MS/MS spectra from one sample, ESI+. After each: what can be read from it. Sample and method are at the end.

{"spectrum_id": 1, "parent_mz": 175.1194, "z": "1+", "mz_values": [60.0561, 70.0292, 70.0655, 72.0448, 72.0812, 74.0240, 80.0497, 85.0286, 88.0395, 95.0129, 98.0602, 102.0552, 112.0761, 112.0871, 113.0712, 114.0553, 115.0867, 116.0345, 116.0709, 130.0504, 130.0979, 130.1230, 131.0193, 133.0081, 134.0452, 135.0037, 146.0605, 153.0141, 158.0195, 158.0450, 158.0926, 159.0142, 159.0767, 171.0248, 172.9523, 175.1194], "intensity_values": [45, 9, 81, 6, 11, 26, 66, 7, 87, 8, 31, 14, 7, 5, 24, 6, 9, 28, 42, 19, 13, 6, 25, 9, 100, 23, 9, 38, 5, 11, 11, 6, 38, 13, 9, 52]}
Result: Ion formula C6H15N4O2+; adduct and structure open. It comes off at 0.8 min.
Peak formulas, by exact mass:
- 70.0292 C3H4NO+
- 70.0655 C4H8N+
- 72.0448 C3H6NO+
- 72.0812 C4H10N+
- 74.0240 C2H4NO2+
- 80.0497 C5H6N+
- 85.0286 C4H5O2+
- 88.0395 C3H6NO2+
- 98.0602 C5H8NO+
- 102.0552 C4H8NO2+
- 112.0871 C5H10N3+
- 113.0712 C5H9N2O+
- 114.0553 C5H8NO2+
- 115.0867 C5H11N2O+
- 116.0709 C5H10NO2+
- 130.0979 C5H12N3O+
- 158.0926 C6H12N3O2+
- 175.1194 precursor

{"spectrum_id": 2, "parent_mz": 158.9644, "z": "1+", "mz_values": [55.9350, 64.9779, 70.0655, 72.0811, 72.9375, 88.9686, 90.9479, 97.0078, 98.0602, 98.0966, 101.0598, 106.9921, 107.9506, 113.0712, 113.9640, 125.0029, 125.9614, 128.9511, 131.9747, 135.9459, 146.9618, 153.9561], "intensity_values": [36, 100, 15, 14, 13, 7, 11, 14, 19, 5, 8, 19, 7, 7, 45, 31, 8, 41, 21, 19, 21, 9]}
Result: Likely inorganic or metal-containing ion. It comes off at 0.9 min.

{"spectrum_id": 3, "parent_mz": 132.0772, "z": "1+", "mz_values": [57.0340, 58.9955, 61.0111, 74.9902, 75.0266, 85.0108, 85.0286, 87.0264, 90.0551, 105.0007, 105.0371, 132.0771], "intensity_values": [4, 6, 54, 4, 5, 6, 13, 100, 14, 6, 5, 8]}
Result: Ion formula C4H10N3O2+; adduct and structure open. Much of the strong signal is not assigned to this ion. It comes off at 0.8 min.

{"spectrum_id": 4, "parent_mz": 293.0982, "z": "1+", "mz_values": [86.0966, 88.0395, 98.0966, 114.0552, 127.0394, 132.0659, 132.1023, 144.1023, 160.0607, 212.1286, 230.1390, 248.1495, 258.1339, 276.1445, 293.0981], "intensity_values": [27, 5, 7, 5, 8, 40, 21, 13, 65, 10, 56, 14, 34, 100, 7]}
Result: [M+H]+ of C10H16N2O8, probably EDTA, O=C(O)CN(CCN(CC(=O)O)CC(=O)O)CC(=O)O. Much of the strong signal is not assigned to this ion. It comes off at 0.9 min.

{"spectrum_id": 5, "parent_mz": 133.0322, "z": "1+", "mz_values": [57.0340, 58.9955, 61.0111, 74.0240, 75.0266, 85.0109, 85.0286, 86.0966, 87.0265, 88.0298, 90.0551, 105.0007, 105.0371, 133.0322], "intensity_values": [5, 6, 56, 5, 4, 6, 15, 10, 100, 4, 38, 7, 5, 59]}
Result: Tentatively 3-methylsulfanyloxolan-2-one, CSC1CCOC1=O (C5H8O2S, [M+H]+). It comes off at 0.9 min.
Structure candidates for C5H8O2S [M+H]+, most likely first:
- 3-methylsulfanyloxolan-2-one, CSC1CCOC1=O 0.56
- none of these 0.44
Peak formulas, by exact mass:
- 57.0340 C3H5O+
- 58.9955 C2H3S+
- 61.0111 C2H5S+
- 75.0266 C3H7S+
- 85.0109 C4H5S+
- 85.0286 C4H5O2+
- 87.0265 C4H7S+
- 105.0007 C3H5O2S+
- 105.0371 C4H9OS+
- 133.0322 precursor

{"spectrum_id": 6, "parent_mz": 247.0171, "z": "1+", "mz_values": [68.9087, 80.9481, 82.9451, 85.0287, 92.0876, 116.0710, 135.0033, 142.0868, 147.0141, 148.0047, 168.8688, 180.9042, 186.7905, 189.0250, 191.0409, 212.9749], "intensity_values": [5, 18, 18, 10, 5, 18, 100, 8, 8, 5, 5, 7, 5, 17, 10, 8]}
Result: Not annotated. It comes off at 0.8 min.

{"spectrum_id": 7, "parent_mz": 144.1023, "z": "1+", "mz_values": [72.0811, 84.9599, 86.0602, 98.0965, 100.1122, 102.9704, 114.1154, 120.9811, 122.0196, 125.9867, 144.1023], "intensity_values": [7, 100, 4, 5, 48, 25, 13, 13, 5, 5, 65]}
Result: Best ion formula, uncertain: C7H14NO2+. Much of the strong signal is not assigned to this ion. It comes off at 0.9 min.

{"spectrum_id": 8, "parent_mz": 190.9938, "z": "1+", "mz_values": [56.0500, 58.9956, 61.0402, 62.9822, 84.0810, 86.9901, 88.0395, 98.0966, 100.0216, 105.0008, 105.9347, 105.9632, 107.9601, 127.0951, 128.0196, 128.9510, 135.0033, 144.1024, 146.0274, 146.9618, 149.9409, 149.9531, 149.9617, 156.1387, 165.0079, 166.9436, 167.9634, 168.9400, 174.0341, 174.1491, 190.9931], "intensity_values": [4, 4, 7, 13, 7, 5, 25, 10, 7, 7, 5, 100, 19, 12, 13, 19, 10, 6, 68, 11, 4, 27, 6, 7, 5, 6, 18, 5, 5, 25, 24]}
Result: No annotation. It comes off at 0.8 min.

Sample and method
Organism or sample type: Rattus norvegicus
Mass spectrometer: Q Exactive
Sample: sex: male
Title: Nicotine Feeding Response Metabolomics
Tags: nicotine, untargetted metabolomics
